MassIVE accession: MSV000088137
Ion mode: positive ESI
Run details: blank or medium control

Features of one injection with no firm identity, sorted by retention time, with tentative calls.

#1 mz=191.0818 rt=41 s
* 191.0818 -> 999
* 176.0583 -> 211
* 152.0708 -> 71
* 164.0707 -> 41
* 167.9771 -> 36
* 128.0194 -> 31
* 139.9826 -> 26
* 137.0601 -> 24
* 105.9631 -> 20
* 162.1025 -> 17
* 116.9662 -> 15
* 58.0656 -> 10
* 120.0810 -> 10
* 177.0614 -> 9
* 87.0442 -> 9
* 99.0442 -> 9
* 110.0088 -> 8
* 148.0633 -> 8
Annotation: Likely formula C10H10N2O2 ([M+H]+, ion C10H11N2O2+). This scan alone may not settle the call. Estimated probability 0.75.
Peak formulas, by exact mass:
- 191.0818: C10H11N2O2+ (precursor)
- 176.0583: C9H8N2O2+•
- 164.0707: C9H10NO2+ (loss of HCN)
- 152.0708: C8H10NO2+ (loss of C2HN)
- 137.0601: C8H9O2+ (loss of C2H2N2)
- 120.0810: C8H10N+ (loss of C2HNO2)
- 99.0442: C5H7O2+ (loss of C5H4N2)
- 87.0442: C4H7O2+

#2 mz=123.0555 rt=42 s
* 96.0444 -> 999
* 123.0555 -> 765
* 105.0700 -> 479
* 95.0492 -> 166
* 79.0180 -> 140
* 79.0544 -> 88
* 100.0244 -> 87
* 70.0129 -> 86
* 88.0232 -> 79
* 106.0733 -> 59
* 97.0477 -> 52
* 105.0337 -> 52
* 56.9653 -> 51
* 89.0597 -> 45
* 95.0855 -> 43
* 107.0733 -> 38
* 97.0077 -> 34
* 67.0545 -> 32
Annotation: Tentatively Nicotinamide, NC(=O)c1cccnc1 (C6H6N2O, [M+H]+). Likely class: Pyridines and derivatives. Estimated probability 0.69.
Peak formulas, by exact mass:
- 123.0555: C6H7N2O+ (precursor)
- 96.0444: C5H6NO+ (loss of HCN)
- 79.0180: C5H3O+ (loss of CH4N2)
Structure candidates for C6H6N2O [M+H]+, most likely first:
- Nicotinamide, NC(=O)c1cccnc1, p=69%
- not listed, p=31%

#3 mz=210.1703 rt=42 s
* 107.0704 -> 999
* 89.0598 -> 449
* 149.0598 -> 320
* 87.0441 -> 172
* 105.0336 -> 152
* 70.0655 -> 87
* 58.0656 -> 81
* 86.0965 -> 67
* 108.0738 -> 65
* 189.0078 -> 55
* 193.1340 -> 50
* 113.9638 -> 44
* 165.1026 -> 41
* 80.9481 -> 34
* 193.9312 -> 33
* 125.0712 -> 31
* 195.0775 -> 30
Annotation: By mass alone: 107.0704 C4H11O3+.

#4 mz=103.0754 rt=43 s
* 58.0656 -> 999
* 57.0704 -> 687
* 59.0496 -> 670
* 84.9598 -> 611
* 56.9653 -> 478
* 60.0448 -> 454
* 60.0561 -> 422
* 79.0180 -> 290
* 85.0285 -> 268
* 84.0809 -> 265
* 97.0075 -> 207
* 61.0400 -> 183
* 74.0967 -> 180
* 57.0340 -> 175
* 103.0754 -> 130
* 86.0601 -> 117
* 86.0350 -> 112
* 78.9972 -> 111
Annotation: Neutral losses: CH2O2 to 57.0704, C2H6O to 57.0340. By mass alone: 60.0448 C2H6NO+, 59.0496 C3H7O+, 58.0656 C3H8N+, 57.0704 C4H9+, 57.0340 C3H5O+.

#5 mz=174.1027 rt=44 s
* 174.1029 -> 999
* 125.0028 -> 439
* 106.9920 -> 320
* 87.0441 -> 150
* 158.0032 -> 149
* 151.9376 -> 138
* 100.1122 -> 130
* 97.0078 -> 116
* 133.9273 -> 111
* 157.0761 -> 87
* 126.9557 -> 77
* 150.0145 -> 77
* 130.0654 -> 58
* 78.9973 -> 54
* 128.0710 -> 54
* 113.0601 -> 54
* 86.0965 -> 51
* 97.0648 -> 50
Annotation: Best ion formula, uncertain: C10H12N3+. Some main peaks are unassigned, so the spectrum may be mixed.

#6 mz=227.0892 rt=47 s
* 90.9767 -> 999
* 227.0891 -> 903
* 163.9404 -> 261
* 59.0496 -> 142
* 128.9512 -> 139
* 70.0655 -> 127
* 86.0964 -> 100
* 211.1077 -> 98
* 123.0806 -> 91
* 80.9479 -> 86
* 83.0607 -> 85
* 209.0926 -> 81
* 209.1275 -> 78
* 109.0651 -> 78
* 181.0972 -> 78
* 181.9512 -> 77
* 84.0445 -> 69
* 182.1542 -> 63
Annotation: By mass alone: 84.0445 C4H6NO+, 83.0607 C4H7N2+, 70.0655 C4H8N+, 59.0496 C3H7O+.

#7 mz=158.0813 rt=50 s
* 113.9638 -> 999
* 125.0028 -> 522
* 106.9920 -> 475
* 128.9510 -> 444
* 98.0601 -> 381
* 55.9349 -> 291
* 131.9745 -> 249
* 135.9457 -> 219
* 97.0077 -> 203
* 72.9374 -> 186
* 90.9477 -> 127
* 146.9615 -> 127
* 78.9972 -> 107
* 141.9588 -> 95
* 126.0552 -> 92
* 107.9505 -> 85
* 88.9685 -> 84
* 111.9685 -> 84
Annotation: Likely formula C7H11NO3 ([M+H]+, ion C7H12NO3+). Some main peaks are unassigned, so the spectrum may be mixed.

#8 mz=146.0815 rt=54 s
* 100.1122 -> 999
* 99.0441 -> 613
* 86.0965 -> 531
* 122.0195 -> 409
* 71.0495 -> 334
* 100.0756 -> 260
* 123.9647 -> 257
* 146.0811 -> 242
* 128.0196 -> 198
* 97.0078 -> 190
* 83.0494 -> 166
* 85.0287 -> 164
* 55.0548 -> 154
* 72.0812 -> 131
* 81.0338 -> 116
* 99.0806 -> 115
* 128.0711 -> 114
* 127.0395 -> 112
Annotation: Likely formula C6H11NO3 ([M+H]+, ion C6H12NO3+).

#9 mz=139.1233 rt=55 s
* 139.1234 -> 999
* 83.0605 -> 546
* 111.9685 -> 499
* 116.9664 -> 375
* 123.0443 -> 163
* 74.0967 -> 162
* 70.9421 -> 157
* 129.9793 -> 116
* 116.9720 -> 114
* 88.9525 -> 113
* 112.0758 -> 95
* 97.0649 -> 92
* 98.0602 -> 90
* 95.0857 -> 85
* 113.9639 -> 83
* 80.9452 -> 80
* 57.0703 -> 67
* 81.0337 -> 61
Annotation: Ion formula C8H15N2+; adduct and structure open. This scan alone may not settle the call.

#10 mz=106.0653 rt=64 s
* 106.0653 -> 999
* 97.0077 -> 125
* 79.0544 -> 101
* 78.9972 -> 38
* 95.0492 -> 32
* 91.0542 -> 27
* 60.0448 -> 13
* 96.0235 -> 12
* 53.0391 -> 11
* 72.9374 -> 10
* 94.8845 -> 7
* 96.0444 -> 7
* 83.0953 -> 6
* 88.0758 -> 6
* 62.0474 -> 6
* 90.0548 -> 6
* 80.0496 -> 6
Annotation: Best ion formula, uncertain: C7H8N+. Possibly formed in the source.

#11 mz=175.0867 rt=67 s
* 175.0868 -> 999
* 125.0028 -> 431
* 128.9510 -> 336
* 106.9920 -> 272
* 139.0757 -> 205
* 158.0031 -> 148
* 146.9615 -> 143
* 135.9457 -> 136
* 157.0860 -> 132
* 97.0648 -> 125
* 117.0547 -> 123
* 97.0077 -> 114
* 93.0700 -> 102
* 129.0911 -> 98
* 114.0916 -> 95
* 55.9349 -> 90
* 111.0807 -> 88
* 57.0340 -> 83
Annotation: Ion formula C10H11N2O+; adduct and structure open. This scan alone may not settle the call. Some main peaks are unassigned, so the spectrum may be mixed.

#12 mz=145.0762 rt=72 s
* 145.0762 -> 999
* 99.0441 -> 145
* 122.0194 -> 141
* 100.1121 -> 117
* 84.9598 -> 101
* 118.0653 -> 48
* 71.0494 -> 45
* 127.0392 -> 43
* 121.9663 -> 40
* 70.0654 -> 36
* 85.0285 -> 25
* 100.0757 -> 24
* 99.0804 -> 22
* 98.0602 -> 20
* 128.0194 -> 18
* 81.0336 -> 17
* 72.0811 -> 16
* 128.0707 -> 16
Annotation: Best ion formula, uncertain: C9H9N2+. This spectrum alone may not be enough to confirm it.

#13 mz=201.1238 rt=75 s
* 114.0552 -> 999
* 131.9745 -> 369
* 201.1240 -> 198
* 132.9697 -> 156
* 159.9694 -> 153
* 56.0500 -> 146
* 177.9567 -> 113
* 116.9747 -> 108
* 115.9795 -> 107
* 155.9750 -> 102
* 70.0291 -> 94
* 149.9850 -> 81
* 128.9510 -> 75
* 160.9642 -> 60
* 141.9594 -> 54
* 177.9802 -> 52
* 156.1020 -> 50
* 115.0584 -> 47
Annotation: By mass alone: 114.0552 C5H8NO2+, 70.0291 C3H4NO+, 56.0500 C3H6N+.

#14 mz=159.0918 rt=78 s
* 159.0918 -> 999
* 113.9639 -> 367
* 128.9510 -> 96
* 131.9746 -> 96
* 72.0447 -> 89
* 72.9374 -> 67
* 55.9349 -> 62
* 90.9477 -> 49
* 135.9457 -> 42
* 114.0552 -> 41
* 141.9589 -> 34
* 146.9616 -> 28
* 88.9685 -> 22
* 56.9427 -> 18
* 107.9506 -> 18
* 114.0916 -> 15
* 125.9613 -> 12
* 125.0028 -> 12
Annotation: Best ion formula, uncertain: C10H11N2+.

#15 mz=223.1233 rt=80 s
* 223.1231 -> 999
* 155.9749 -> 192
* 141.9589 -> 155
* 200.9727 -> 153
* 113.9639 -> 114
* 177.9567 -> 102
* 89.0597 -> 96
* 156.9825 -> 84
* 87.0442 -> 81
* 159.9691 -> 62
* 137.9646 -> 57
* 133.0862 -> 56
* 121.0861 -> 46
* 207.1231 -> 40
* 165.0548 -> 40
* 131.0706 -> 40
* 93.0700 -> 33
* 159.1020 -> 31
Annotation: By mass alone: 93.0700 C7H9+.

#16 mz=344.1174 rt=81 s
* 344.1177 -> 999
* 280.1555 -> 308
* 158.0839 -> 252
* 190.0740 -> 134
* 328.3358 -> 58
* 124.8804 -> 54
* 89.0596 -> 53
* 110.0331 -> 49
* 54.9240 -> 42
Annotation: Likely formula C16H17N5O2S ([M+H]+, ion C16H18N5O2S+). Estimated probability 0.84.
Peak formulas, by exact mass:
- 344.1177: C16H18N5O2S+ (precursor)
- 280.1555: C16H18N5+ (loss of O2S)
- 190.0740: C10H10N2O2+•
- 158.0839: C10H10N2+•

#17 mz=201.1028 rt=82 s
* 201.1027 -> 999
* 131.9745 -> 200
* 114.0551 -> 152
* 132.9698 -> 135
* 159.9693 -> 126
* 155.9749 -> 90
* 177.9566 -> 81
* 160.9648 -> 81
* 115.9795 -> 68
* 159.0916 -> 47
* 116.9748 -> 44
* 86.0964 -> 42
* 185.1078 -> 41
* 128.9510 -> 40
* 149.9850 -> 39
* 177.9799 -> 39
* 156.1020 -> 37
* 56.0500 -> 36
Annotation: Neutral losses: C2H2O to 159.0916. By mass alone: 159.0916 C10H11N2+, 56.0500 C3H6N+.

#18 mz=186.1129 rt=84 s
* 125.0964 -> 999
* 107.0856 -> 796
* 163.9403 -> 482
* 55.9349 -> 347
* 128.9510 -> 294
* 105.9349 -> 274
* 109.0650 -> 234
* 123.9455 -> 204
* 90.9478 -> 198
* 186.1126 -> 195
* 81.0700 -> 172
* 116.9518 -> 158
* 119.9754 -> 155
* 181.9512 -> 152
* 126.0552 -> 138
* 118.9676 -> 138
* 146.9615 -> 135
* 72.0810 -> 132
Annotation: Best ion formula, uncertain: C9H16NO3+. Estimated probability 0.82.
Peak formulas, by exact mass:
- 186.1126: C9H16NO3+ (precursor)
- 126.0552: C6H8NO2+ (loss of C3H8O)
- 125.0964: C8H13O+ (loss of CH3NO2)
- 109.0650: C7H9O+ (loss of C2H7NO2)
- 107.0856: C8H11+ (loss of CH5NO3)
- 81.0700: C6H9+
- 72.0810: C4H10N+

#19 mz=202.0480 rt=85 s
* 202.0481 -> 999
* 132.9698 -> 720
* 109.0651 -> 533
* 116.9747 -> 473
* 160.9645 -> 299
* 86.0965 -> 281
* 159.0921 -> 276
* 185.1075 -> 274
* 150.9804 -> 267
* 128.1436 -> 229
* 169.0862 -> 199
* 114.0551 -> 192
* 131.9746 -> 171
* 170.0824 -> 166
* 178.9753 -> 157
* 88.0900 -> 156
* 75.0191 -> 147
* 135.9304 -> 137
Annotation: Ion formula C9H9NNaO3+; adduct and structure open. This ion alone may not settle the call.

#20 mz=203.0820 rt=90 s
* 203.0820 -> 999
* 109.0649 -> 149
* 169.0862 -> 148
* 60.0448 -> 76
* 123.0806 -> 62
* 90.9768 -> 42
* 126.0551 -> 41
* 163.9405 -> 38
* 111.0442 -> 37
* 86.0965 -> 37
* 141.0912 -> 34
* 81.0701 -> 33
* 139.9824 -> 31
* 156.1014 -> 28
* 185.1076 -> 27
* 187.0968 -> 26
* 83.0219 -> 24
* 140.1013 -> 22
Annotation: By mass alone: 81.0701 C6H9+.

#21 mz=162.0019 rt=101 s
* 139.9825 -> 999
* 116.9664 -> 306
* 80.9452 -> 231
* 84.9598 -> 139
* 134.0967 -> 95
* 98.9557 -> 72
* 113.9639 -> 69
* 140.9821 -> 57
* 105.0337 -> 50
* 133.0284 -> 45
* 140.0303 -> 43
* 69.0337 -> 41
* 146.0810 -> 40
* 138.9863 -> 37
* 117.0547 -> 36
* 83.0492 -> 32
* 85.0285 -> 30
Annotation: Reads as inorganic or metal-containing ion. Estimated probability 0.80.

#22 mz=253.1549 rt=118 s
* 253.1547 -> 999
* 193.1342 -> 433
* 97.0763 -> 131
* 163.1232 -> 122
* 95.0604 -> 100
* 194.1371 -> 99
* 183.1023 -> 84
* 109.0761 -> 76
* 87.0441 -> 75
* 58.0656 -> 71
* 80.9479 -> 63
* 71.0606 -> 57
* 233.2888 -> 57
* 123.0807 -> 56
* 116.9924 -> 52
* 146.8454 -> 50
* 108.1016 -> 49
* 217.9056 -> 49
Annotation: Best ion formula, uncertain: C13H21N2O3+. This scan alone may not settle the call. Estimated probability 0.78.
Peak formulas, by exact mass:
- 253.1547: C13H21N2O3+ (precursor)
- 193.1342: C11H17N2O+ (loss of C2H4O2)
- 183.1023: C10H15O3+ (loss of C3H6N2)
- 163.1232: C10H15N2+ (loss of C3H6O3)
- 123.0807: C8H11O+
- 109.0761: C6H9N2+
- 97.0763: C5H9N2+
- 95.0604: C5H7N2+
- 87.0441: C4H7O2+
- 71.0606: C3H7N2+
- 58.0656: C3H8N+

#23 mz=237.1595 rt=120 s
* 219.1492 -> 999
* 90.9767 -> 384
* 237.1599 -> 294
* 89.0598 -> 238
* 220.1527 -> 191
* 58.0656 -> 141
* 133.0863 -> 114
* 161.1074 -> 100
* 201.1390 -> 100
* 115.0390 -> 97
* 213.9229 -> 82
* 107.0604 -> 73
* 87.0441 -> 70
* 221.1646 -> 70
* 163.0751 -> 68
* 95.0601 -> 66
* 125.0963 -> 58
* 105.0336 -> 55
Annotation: Likely formula C13H20N2O2 ([M+H]+, ion C13H21N2O2+). Estimated probability 0.85.
Peak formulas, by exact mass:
- 237.1599: C13H21N2O2+ (precursor)
- 219.1492: C13H19N2O+ (loss of H2O)
- 201.1390: C13H17N2+ (loss of 2 H2O)
- 163.0751: C10H11O2+ (loss of C3H10N2)
- 161.1074: C10H13N2+ (loss of C3H8O2)
- 125.0963: C8H13O+
- 107.0604: C6H7N2+
- 105.0336: C7H5O+
- 95.0601: C5H7N2+
- 87.0441: C4H7O2+
- 58.0656: C3H8N+

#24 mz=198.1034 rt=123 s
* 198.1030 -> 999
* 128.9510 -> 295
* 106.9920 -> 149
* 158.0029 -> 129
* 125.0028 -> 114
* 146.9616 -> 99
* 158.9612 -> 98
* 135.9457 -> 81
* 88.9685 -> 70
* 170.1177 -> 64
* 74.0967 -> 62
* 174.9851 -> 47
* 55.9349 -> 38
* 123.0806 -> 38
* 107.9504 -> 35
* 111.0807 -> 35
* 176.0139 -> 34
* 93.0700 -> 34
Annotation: By mass alone: 93.0700 C7H9+.

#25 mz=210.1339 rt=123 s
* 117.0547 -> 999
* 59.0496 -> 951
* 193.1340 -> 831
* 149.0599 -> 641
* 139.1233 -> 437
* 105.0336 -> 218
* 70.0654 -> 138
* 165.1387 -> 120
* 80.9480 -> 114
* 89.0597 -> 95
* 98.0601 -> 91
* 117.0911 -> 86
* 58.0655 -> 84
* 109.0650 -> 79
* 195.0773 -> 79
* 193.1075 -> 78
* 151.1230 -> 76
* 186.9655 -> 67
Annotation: Likely formula C8H16O5 ([M+NH4]+, ion C8H20NO5+). Estimated probability 0.88.
Peak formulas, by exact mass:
- 193.1075: C8H17O5+ (loss of NH3)
- 117.0911: C6H13O2+ (loss of C2H7NO3)
- 117.0547: C5H9O3+ (loss of C3H11NO2)
- 109.0650: C7H9O+
- 105.0336: C7H5O+
- 89.0597: C4H9O2+
- 59.0496: C3H7O+
